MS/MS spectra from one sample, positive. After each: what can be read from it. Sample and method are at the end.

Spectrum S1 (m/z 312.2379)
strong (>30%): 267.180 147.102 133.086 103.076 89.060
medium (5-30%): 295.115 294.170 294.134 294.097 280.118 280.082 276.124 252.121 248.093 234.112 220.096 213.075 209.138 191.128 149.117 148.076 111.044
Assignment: C14H34NO6+; most likely C14H30O6 as [M+NH4]+. No structure assigned. Eluted at 4.2 min.
Annotated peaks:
  m/z 89.060 C4H9O2+
  m/z 103.076 C5H11O2+
  m/z 111.044 C6H7O2+
  m/z 133.086 C6H13O3+ (loss of C8H21NO3)
  m/z 147.102 C7H15O3+ (loss of C7H19NO3)
  m/z 149.117 C7H17O3+ (loss of C7H17NO3)
  m/z 209.138 C9H21O5+ (loss of C5H13NO)
  m/z 267.180 C12H27O6+ (loss of C2H7N)

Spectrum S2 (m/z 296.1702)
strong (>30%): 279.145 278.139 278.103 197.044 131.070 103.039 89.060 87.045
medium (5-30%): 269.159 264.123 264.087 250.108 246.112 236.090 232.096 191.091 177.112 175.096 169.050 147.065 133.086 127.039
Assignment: Ion formula probably C12H26NO7+. Eluted at 4.2 min.
Annotated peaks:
  m/z 87.045 C4H7O2+
  m/z 89.060 C4H9O2+
  m/z 103.039 C4H7O3+ (loss of C8H19NO4)
  m/z 127.039 C6H7O3+ (loss of C6H19NO4)
  m/z 131.070 C6H11O3+ (loss of C6H15NO4)
  m/z 133.086 C6H13O3+ (loss of C6H13NO4)
  m/z 147.065 C6H11O4+ (loss of C6H15NO3)
  m/z 175.096 C8H15O4+ (loss of C4H11NO3)
  m/z 177.112 C8H17O4+ (loss of C4H9NO3)
  m/z 191.091 C8H15O5+ (loss of C4H11NO2)
  m/z 279.145 C12H23O7+ (loss of NH3)

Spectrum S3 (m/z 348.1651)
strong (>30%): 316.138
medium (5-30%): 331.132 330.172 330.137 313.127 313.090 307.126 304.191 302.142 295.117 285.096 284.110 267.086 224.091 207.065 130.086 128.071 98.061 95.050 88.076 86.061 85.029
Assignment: Fragments with one fitting formula: 130.086 C6H12NO2+, 128.071 C6H10NO2+, 98.061 C5H8NO+, 95.050 C6H7O+, 88.076 C4H10NO+, 86.061 C4H8NO+, 85.029 C4H5O2+. Eluted at 4.2 min.

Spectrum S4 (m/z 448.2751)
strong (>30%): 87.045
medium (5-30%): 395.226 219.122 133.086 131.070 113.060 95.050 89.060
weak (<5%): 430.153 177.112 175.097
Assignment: Ion formula probably C18H42NO11+. Eluted at 4.2 min.
Annotated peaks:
  m/z 87.045 C4H7O2+
  m/z 89.060 C4H9O2+
  m/z 95.050 C6H7O+
  m/z 113.060 C6H9O2+
  m/z 131.070 C6H11O3+
  m/z 133.086 C6H13O3+
  m/z 175.097 C8H15O4+
  m/z 177.112 C8H17O4+
  m/z 219.122 C10H19O5+

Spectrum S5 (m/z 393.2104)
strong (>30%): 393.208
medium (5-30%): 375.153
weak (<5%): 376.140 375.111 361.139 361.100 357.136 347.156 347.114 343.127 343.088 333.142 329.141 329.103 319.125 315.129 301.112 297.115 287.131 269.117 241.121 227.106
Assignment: Not annotated. Eluted at 4.3 min.

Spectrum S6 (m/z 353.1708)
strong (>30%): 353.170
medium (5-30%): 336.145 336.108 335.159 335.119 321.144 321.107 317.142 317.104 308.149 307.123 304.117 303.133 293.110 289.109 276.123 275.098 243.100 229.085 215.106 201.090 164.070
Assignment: Losses from the precursor: NH3 to 336.145, CH3NO to 308.149. Eluted at 4.3 min.

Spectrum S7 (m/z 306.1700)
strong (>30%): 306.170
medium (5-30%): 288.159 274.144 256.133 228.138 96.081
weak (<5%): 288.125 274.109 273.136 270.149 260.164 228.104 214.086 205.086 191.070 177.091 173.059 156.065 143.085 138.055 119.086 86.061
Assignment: C17H24NO4+; most likely C17H23NO4 as [M+H]+. No structure assigned. Eluted at 4.3 min.
Annotated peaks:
  m/z 86.061 C4H8NO+
  m/z 96.081 C6H10N+
  m/z 119.086 C9H11+ (loss of C8H13NO4)
  m/z 138.055 C7H8NO2+ (loss of C10H16O2)
  m/z 143.085 C11H11+ (loss of C6H13NO4)
  m/z 156.065 C7H10NO3+ (loss of C10H14O)
  m/z 173.059 C11H9O2+ (loss of C6H15NO2)
  m/z 177.091 C11H13O2+ (loss of C6H11NO2)
  m/z 205.086 C12H13O3+ (loss of C5H11NO)
  m/z 228.138 C15H18NO+ (loss of C2H6O3)
  m/z 256.133 C16H18NO2+ (loss of CH6O2)
  m/z 260.164 C16H22NO2+ (loss of CH2O2)
  m/z 270.149 C17H20NO2+ (loss of 2 H2O)
  m/z 274.144 C16H20NO3+ (loss of CH4O)
  m/z 288.159 C17H22NO3+ (loss of H2O)
  m/z 306.170 C17H24NO4+ precursor

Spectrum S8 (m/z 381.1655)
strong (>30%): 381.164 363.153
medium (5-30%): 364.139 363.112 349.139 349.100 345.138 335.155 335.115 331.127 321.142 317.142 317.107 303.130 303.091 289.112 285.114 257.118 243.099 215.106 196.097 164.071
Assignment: Losses from the precursor: NH3 to 364.139, CH4O to 349.139. Eluted at 4.3 min.

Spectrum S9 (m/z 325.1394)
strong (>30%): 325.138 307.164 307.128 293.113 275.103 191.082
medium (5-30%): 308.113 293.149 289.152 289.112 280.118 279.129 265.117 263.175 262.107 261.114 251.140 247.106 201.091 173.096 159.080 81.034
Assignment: Losses from the precursor: NH3 to 308.113, CH4O to 293.113, CH3NO to 280.118, C2H2O3 to 251.140. Fragments with one fitting formula: 159.080 C11H11O+, 81.034 C5H5O+. Eluted at 4.3 min.

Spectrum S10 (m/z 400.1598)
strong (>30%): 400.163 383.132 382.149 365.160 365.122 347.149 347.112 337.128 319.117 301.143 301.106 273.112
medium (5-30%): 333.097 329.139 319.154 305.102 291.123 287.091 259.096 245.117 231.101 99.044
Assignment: C18H26NO9+; most likely C18H22O9 as [M+NH4]+. No structure assigned. Eluted at 4.3 min.

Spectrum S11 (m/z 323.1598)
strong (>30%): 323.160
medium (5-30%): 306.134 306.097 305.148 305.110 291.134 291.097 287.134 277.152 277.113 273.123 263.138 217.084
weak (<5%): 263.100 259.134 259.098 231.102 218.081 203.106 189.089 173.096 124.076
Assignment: Ion formula probably C16H23N2O5+. Eluted at 4.3 min.

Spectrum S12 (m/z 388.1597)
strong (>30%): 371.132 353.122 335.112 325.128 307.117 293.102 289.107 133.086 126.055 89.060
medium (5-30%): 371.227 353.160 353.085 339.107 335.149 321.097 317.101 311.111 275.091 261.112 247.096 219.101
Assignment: Composition C17H26NO9+; not identified further. Eluted at 4.3 min.

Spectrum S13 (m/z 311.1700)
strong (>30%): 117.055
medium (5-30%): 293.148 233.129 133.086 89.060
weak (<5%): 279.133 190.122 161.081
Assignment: [M+H]+ of C13H26O8; a weak lead is COC(=O)COCCOCCOCCOCCOCCO or something close to it. Eluted at 4.3 min.
Candidates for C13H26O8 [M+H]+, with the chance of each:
  0.21 COC(=O)COCCOCCOCCOCCOCCO
  0.79 none of these
Annotated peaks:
  m/z 89.060 C4H9O2+
  m/z 117.055 C5H9O3+ (loss of C8H18O5)
  m/z 133.086 C6H13O3+ (loss of C7H14O5)
  m/z 161.081 C7H13O4+ (loss of C6H14O4)

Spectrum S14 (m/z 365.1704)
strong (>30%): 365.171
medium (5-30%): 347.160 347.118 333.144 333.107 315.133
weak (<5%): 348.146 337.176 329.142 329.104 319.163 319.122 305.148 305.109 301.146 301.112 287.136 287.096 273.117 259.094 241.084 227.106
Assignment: Ion formula probably C18H25N2O6+. This ion alone may not settle the call. Eluted at 4.4 min.

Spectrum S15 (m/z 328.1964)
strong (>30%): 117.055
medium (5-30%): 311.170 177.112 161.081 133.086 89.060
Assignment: Likely COC(=O)COCCOCCOCCOCCOCCO (C13H26O8, [M+NH4]+). Eluted at 4.4 min.
Candidates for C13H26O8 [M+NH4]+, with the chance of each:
  0.73 COC(=O)COCCOCCOCCOCCOCCO
  0.27 none of these
Annotated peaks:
  m/z 89.060 C4H9O2+ (piece *CCOCCO)
  m/z 117.055 C5H9O3+
  m/z 133.086 C6H13O3+ (piece *CCOCCOCCO)
  m/z 161.081 C7H13O4+ (loss of C6H17NO4)
  m/z 177.112 C8H17O4+ (piece *CCOCCOCCOCCO)

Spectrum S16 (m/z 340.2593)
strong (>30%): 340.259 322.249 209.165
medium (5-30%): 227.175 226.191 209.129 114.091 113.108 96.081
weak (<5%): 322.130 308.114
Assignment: Composition C18H34N3O3+; not identified further. Likely class: Lactams. Eluted at 4.4 min.
Annotated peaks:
  m/z 96.081 C6H10N+
  m/z 113.108 C6H13N2+
  m/z 114.091 C6H12NO+
  m/z 209.129 C11H17N2O2+ (loss of C7H17NO)
  m/z 209.165 C12H21N2O+ (loss of C6H13NO2)
  m/z 226.191 C12H24N3O+ (loss of C6H10O2)
  m/z 227.175 C12H23N2O2+ (loss of C6H11NO)
  m/z 340.259 C18H34N3O3+ precursor

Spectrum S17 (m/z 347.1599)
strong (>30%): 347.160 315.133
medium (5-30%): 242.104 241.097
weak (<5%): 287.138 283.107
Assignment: Composition C18H23N2O5+; not identified further. Eluted at 4.4 min.

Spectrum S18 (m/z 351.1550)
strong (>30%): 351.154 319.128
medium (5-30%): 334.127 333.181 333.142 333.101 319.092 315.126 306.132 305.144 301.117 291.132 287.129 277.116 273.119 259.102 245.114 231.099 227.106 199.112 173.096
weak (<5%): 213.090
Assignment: No annotation. Eluted at 4.4 min.

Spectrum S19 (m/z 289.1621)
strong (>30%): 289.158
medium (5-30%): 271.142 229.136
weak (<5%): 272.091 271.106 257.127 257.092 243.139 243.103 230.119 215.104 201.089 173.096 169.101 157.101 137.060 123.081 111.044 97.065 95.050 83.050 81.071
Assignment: Fragments with one fitting formula: 123.081 C8H11O+, 97.065 C6H9O+, 95.050 C6H7O+, 83.050 C5H7O+, 81.071 C6H9+. Eluted at 4.4 min.

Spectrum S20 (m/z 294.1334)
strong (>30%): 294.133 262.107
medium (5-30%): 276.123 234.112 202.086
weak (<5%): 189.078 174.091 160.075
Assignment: Composition C15H20NO5+; not identified further. Eluted at 4.4 min.

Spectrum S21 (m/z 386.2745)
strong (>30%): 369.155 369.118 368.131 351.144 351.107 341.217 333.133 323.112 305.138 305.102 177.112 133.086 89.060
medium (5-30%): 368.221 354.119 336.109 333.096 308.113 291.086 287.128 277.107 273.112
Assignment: Losses from the precursor: C2H7N to 341.217. Fragments with one fitting formula: 133.086 C6H13O3+, 89.060 C4H9O2+. Eluted at 4.4 min.

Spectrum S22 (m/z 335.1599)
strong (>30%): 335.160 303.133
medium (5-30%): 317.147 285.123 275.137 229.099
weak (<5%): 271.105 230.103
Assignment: Composition C17H23N2O5+; not identified further. Eluted at 4.4 min.

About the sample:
Organism listed for the study: Microbiota
MS platform: Q Exactive
Material: coral reef dissolved organic matter
Method: Q Exactive
Data set: 190325 TX CU18 MCSMAC MeOH H20 FA
Accession: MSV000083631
